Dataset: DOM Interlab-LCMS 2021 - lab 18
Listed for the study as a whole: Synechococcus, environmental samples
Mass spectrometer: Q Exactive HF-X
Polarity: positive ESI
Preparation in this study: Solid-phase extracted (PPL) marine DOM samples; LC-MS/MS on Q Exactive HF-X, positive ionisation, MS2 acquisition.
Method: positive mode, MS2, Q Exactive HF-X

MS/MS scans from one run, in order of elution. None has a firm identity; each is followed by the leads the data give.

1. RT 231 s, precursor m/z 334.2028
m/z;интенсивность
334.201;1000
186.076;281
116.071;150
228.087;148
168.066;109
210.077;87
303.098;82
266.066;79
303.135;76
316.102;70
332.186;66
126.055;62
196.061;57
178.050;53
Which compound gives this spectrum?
Tentative composition C19H28NO4+. (p = 0.76)

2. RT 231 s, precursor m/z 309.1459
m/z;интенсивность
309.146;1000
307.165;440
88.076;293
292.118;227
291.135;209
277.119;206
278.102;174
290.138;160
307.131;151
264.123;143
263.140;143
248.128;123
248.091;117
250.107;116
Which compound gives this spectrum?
Tentative composition C15H21N2O5+. (p = 0.81)

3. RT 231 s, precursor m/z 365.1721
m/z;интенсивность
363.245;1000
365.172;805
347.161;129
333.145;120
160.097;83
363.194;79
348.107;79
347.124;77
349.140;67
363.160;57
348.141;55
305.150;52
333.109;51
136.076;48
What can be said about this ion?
Tentative composition C18H25N2O6+.

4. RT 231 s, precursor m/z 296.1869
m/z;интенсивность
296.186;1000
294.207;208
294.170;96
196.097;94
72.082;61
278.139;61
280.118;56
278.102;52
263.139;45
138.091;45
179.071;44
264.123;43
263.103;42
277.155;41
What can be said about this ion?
Tentative composition C16H26NO4+.

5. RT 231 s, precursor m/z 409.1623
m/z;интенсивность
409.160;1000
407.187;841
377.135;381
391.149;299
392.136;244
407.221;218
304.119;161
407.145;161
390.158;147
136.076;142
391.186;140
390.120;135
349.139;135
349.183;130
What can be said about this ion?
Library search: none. No formula scored well. Neutral losses: NH3 to 392.136, CH4O to 377.135, C2H4O2 to 349.139.

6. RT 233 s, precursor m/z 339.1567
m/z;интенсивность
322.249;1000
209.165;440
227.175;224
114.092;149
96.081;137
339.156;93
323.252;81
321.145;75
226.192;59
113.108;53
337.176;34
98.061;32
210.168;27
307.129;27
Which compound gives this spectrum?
Tentative composition C16H23N2O6+. This scan alone may not settle the call.

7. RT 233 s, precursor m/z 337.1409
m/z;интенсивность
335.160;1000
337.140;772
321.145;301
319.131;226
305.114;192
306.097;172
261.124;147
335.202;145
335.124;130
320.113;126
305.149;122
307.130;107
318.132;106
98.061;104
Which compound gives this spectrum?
Tentative composition C16H21N2O6+.

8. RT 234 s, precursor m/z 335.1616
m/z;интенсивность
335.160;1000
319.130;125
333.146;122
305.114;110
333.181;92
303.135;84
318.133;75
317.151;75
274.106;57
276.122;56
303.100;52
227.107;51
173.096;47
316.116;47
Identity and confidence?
Tentative composition C17H23N2O5+. (p = 0.72)

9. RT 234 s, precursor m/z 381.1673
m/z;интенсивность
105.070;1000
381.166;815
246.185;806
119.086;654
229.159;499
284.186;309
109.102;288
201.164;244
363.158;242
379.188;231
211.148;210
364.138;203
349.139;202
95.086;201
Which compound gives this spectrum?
C18H25N2O7+; most likely C18H24N2O7 as [M+H]+. No structure assigned. This scan alone may not settle the call. (p = 0.71)

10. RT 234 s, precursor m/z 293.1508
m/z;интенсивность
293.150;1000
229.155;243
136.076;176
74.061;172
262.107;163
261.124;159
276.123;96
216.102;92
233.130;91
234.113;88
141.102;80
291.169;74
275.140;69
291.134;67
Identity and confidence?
Tentative composition C15H21N2O4+. (p = 0.81)

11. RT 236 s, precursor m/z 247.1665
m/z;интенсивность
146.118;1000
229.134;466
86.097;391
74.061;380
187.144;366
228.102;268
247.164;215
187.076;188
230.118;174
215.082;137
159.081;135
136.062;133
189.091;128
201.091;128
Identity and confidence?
C11H23N2O4+; most likely C11H22N2O4 as [M+H]+. No structure assigned.

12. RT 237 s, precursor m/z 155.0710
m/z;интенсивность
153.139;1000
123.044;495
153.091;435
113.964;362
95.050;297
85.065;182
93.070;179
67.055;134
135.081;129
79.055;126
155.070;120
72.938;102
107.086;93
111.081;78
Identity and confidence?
C8H11O3+; most likely C8H10O3 as [M+H]+. No structure assigned. Some main peaks are unassigned, so the spectrum may be mixed.

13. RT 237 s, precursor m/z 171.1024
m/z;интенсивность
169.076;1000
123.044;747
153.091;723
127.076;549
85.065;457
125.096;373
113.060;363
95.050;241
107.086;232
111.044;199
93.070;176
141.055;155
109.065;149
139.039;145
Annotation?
C9H15O3+; most likely C9H14O3 as [M+H]+. No structure assigned. (p = 0.98)

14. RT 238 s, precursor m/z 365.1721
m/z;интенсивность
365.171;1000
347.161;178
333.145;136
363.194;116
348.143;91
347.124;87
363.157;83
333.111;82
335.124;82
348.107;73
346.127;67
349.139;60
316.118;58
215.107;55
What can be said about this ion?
Tentative composition C18H25N2O6+. (p = 0.81)

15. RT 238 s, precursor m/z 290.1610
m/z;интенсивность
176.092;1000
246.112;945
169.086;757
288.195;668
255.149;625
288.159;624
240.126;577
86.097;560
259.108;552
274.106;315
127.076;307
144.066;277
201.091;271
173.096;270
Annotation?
Tentative composition C13H24NO6+. This scan alone may not settle the call.

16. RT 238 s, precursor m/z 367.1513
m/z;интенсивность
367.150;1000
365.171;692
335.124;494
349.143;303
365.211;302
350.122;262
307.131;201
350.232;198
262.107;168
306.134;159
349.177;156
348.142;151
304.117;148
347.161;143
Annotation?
Tentative composition C17H23N2O7+. This spectrum alone may not be enough to confirm it. (p = 0.69).
Ranked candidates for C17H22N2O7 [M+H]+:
- Tryptophan 2-C-mannoside, NC(Cc1c(C2OC(CO)C(O)C(O)C2O)[nH]c2ccccc12)C(=O)O, p=38%
- O=C(O)C1Cc2c([nH]c3ccccc23)C(C(O)C(O)C(O)C(O)CO)N1, p=6%
- 1-beta-D-Glucopyranosyl-L-tryptophan, NC(Cc1cn(C2OC(CO)C(O)C(O)C2O)c2ccccc12)C(=O)O, p=4%
- other, p=52%

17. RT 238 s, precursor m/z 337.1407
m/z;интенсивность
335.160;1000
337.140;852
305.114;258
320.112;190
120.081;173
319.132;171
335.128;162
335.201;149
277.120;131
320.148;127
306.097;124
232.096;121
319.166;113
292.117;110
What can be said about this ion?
Tentative composition C16H21N2O6+.

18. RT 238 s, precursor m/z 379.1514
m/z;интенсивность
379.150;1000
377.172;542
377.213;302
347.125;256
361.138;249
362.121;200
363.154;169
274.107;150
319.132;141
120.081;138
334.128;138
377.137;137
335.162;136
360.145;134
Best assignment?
Reads as calcium adduct ion (CaC15H28N2O5Na+). (p = 0.52)

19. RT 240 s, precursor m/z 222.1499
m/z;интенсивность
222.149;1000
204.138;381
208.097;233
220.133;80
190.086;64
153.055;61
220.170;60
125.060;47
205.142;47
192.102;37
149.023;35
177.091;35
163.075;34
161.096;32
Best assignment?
Ion formula C13H20NO2+; adduct and structure open.

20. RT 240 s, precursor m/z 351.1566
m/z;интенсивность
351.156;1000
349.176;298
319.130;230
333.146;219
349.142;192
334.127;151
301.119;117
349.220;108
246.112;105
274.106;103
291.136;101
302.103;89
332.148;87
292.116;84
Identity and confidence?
Tentative composition C17H23N2O6+. (p = 0.88)

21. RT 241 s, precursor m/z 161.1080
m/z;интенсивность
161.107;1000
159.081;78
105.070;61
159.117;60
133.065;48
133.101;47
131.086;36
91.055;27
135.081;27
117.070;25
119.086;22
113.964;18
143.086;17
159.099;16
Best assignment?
C10H13N2+; most likely C10H12N2 as [M+H]+. No structure assigned.

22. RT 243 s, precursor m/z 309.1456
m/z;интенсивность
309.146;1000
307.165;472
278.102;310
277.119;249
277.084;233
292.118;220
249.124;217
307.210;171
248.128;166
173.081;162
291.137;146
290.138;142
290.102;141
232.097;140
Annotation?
C15H21N2O5+; most likely C15H20N2O5 as [M+H]+. No structure assigned. (p = 0.80)

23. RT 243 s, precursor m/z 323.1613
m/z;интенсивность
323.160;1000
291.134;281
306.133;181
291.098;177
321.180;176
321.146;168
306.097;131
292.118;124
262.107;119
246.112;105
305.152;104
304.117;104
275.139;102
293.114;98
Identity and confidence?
C16H23N2O5+; most likely C16H19NO5 as [M+NH4]+. No structure assigned. (p = 0.86)

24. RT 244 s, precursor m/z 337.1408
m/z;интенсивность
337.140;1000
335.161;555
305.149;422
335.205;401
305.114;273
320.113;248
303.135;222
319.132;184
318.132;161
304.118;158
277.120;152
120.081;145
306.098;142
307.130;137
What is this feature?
Tentative composition C16H21N2O6+. (p = 0.75)

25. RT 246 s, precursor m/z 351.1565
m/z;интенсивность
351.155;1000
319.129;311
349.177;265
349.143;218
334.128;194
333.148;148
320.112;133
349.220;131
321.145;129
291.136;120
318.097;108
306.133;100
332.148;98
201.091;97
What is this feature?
Tentative composition C17H23N2O6+. (p = 0.88)

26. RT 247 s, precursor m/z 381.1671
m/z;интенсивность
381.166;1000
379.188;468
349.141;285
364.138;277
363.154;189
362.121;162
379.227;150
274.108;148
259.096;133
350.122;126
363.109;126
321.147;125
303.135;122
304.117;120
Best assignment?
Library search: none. No formula scored well. Neutral losses: CH4O to 349.141, C2H4O2 to 321.147.

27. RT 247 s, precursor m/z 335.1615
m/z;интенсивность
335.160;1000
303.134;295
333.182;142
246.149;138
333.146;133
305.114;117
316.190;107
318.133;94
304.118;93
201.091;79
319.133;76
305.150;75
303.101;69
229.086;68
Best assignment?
Tentative composition C17H23N2O5+. (p = 0.58)

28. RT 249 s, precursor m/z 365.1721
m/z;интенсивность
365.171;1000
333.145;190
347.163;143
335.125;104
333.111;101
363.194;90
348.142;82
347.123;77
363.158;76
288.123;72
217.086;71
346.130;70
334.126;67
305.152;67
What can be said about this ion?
Tentative composition C18H25N2O6+. (p = 0.81)

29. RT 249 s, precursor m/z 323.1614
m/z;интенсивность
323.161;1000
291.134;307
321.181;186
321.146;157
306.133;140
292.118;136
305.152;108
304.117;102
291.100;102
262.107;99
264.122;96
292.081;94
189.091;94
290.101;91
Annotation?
C16H23N2O5+; most likely C16H19NO5 as [M+NH4]+. No structure assigned. (p = 0.84)
